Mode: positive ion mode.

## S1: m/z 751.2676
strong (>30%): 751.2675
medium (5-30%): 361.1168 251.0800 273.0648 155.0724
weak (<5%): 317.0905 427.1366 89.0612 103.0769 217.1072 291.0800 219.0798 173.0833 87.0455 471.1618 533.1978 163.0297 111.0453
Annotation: Low-mass fragments fit 111.0453 C6H7O2+, 103.0769 C5H11O2+, 89.0612 C4H9O2+, 87.0455 C4H7O2+. Retention time: 4.8 min.

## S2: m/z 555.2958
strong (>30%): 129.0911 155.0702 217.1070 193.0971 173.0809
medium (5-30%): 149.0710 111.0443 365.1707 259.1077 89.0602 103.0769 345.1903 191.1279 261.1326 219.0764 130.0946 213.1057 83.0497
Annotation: Tentative composition C27H48NaO8S+. The call may need more than this one scan. Retention time: 4.8 min.
Fragment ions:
  83.0497 = C5H7O+
  103.0769 = C5H11O2+
  111.0443 = C6H7O2+
  129.0911 = C7H13O2+
  191.1279 = C9H19O4+

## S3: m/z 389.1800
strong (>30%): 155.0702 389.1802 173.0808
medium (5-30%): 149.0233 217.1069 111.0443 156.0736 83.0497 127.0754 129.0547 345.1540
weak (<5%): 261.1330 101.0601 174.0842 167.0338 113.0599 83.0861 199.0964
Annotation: [M+H]+ of C18H28O9; best candidate, uncertain: 1,4,7,14,17-pentaoxacyclotricosane-8,13,18,23-tetrone, O=C1CCCCC(=O)OCCOC(=O)CCCCC(=O)OCCOCCO1. Retention time: 4.8 min.
Fragment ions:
  83.0497 = C5H7O+
  111.0443 = C6H7O2+
  127.0754 = C7H11O2+
  129.0547 = C6H9O3+
  149.0233 = C8H5O3+
  217.1069 = C10H17O5+
  345.1540 = C16H25O8+
  389.1802 = C18H29O9+ precursor
Ranked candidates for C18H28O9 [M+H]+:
  65% 1,4,7,14,17-pentaoxacyclotricosane-8,13,18,23-tetrone, O=C1CCCCC(=O)OCCOC(=O)CCCCC(=O)OCCOCCO1
  35% not listed

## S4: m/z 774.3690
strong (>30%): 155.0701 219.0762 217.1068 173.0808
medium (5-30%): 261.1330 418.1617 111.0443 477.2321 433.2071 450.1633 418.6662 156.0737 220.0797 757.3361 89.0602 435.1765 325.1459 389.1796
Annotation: Low-mass fragments fit 89.0602 C4H9O2+. Retention time: 4.9 min.

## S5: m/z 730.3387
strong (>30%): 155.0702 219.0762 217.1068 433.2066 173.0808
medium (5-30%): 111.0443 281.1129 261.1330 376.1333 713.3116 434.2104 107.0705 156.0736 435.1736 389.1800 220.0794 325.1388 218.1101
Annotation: Neutral losses: NH3 to 713.3116. Low-mass fragments fit 107.0705 C4H11O3+. Retention time: 4.9 min.

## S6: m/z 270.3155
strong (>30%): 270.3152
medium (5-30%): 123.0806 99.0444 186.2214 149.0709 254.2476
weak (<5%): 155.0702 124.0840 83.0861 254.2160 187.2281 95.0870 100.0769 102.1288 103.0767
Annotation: Tentative composition C18H40N+. Retention time: 4.9 min.

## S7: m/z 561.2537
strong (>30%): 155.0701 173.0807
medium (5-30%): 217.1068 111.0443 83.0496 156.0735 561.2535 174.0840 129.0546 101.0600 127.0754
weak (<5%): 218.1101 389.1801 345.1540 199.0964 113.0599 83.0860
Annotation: Tentative composition C26H41O13+. This ion alone may not settle the call. Retention time: 4.9 min.
Fragment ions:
  83.0496 = C5H7O+
  101.0600 = C5H9O2+
  111.0443 = C6H7O2+
  127.0754 = C7H11O2+
  129.0546 = C6H9O3+
  217.1068 = C10H17O5+
  561.2535 = C26H41O13+ precursor

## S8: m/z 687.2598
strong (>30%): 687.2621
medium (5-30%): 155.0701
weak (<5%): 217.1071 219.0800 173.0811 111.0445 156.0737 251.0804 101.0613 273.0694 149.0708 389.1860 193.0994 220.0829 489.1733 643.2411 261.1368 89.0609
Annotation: Likely formula C30H48O15 ([M+K]+, ion C30H48KO15+). This ion alone may not settle the call. Retention time: 4.9 min.
Fragment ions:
  89.0609 = C4H9O2+
  101.0613 = C5H9O2+
  111.0445 = C6H7O2+
  193.0994 = C10H18KO+
  217.1071 = C10H17O5+
  489.1733 = C20H34KO11+
  643.2411 = C28H44KO14+
  687.2621 = C30H48KO15+ precursor

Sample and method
Sample origin: Homo sapiens
Mass spectrometer: Q Exactive
Study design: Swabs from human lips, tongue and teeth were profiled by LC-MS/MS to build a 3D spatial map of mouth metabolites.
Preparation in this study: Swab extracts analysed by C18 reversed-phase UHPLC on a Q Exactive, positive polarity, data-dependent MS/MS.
Method: C18 RP-UHPLC, Q Exactive, positive mode
Material: mouth swab
Dataset: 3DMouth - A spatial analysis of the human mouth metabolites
